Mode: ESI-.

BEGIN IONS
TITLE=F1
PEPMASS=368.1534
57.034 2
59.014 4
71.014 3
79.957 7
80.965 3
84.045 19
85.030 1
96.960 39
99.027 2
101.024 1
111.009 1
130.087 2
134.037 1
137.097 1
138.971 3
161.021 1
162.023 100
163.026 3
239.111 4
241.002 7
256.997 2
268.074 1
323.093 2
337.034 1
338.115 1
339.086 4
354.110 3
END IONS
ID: Ranked ion formulas (unconfirmed): C18H26NO5S- (score 0.77, explains 75%). Top candidate: [M-H]- of C18H27NO5S. If C18H26NO5S-: assigned ions: 162.023 C5H8NO3S-, 96.960 HO4S-. Energy setting: 27.5.

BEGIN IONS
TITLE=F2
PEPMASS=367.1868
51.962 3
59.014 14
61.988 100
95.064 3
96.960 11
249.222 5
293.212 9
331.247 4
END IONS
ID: Low-mass fragments fit 59.014 C2H3O2-. Ranked ion formulas (unconfirmed): C18H27N2O6- (score 0.16, explains 49%). Energy setting: 27.5.

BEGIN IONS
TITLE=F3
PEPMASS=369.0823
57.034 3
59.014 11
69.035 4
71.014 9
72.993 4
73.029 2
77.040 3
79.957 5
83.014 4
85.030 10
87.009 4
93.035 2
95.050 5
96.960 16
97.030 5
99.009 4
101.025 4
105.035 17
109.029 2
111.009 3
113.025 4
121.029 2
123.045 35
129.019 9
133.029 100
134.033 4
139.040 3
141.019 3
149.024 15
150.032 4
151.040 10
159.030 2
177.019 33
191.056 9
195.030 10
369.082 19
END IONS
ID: Assigned ions: 133.029 C8H5O2-, 123.045 C7H7O2-. Ion formula probably C16H17O10-. Confidence 0.84. Energy setting: 27.5.

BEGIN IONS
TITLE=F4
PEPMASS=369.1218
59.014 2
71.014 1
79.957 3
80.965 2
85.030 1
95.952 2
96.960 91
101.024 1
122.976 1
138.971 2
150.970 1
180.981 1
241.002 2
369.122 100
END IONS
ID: Ranked ion formulas (unconfirmed): C14H25O9S- (score 0.13, explains 91%). Energy setting: 27.5.

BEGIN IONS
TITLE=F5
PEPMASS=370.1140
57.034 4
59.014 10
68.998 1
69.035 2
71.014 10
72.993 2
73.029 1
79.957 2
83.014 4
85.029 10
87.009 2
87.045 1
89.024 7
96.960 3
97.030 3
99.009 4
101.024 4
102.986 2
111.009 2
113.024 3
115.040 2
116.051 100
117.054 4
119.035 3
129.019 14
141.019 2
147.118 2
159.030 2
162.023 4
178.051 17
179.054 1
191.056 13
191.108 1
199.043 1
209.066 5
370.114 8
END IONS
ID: Fragment formulas: 178.051 C9H8NO3-, 129.019 C5H5O4-, 116.051 C8H6N-. Likely formula C16H21NO9 ([M-H]-, ion C16H20NO9-). Confidence 0.73. Energy setting: 27.5.

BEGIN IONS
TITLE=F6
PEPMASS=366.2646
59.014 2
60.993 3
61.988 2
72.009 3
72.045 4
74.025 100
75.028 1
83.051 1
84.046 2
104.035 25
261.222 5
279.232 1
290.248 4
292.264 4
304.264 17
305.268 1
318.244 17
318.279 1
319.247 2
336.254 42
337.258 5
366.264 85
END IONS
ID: Losses from the precursor: CH2O to 336.254. Fragments: 336.254 C20H34NO3-, 318.244 C20H32NO2-, 104.035 C3H6NO3-, 74.025 C2H4NO2-. A weak lead: FA 18:2 amide of serine, C21H37NO4, [M-H]-. Confidence 0.59. Energy setting: 27.5.

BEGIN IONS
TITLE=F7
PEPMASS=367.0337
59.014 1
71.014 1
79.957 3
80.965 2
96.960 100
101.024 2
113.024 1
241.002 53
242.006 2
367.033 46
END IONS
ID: Fragment formulas: 241.002 C6H9O8S-, 96.960 HO4S-. Likely formula C12H16O11S ([M-H]-, ion C12H15O11S-). Confidence 0.71. Energy setting: 27.5.

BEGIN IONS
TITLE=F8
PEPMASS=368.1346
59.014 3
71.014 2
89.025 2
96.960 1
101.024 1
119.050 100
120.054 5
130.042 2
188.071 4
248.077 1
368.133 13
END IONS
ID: Ranked ion formulas (unconfirmed): C17H22NO8- (score 0.74, explains 82%). Top candidate: [M-H]- of C17H23NO8. If C17H22NO8-: main product ions: 188.071 C11H10NO2-, 119.050 C8H7O-. Energy setting: 27.5.

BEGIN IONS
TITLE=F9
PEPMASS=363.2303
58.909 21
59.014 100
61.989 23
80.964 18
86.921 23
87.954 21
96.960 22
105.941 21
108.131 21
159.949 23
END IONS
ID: Low-mass fragments fit 59.014 C2H3O2-. Ranked ion formulas (unconfirmed): C18H36O5P- (score 0.20, explains 19%). Energy setting: 27.5.

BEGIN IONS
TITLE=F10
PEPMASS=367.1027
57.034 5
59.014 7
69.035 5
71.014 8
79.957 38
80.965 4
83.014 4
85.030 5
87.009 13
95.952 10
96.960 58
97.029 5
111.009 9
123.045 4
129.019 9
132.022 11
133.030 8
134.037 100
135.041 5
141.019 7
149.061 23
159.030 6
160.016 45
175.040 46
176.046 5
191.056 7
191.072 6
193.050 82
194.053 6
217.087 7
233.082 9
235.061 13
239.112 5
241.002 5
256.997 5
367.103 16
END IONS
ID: Losses from the precursor: C5H8O4 to 235.061. Peaks explained: 193.050 C10H9O4-, 175.040 C10H7O3-, 149.061 C9H9O2-, 87.009 C3H3O3-. Ion formula probably C17H19O9-. Confidence 0.66. Energy setting: 27.5.
Possible structures for C17H20O9 [M-H]- (probability): 3-O-Feruloylquinic acid, COc1cc(C=CC(=O)OC2CC(O)(C(=O)O)CC(O)C2O)ccc1O: 18%; COc1cc(C=CC(=O)OC2CC(O)(OC=O)CC(O)C2O)ccc1O: 5%; something else: 77%

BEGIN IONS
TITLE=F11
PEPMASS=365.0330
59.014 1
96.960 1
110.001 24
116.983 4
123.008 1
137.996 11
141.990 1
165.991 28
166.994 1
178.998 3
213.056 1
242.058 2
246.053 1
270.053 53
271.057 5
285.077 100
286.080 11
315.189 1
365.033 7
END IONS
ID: Losses from the precursor: SO3 to 285.077. Ranked ion formulas (unconfirmed): C10H14N4O7PS- (score 0.17, explains 91%). Energy setting: 27.5.

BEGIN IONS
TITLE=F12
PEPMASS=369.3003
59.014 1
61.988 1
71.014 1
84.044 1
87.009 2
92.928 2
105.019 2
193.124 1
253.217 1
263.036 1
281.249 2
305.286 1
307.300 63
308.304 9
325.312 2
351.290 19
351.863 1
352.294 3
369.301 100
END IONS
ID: Losses from the precursor: H2O to 351.290. [M-H]- of C22H42O4; probably Docosanedioate, O=C(O)CCCCCCCCCCCCCCCCCCCCC(=O)O or a near isomer. Confidence 0.73. Energy setting: 27.5.
Possible structures for C22H42O4 [M-H]- (probability): Docosanedioate, O=C(O)CCCCCCCCCCCCCCCCCCCCC(=O)O: 73%; something else: 27%

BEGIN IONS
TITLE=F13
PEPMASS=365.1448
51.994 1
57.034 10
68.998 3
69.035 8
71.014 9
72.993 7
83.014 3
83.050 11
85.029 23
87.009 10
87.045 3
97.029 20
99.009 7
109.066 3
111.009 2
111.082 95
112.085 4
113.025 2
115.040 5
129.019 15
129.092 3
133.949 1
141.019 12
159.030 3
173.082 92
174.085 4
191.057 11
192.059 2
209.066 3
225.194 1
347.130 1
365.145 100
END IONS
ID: Main product ions: 173.082 C8H13O4-, 111.082 C7H11O-. Ion formula probably C15H25O10-. Confidence 0.57. Energy setting: 27.5.

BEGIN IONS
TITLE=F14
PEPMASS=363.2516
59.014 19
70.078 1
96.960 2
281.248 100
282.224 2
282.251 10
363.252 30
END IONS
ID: Low-mass fragments fit 59.014 C2H3O2-. Ranked ion formulas (unconfirmed): C20H34F3O2- (score 0.20, explains 67%). Energy setting: 27.5.

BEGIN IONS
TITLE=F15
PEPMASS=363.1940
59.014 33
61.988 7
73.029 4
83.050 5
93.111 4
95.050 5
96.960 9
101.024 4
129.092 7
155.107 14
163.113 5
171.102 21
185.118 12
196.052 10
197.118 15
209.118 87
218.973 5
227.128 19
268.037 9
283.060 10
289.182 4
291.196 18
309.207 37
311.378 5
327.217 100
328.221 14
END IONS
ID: Losses from the precursor: HCl to 327.217. Peaks explained: 197.118 C11H17O3-, 155.107 C9H15O2-, 59.014 C2H3O2-. Likely formula C18H32O5 ([M+Cl]-, ion C18H32ClO5-). Energy setting: 27.5.

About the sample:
Species named by the depositors: Bassia scoparia
MS platform: Q Exactive
Dataset: Reference metabolome of Bassia scoparia, several tissues, redundant spectra removed
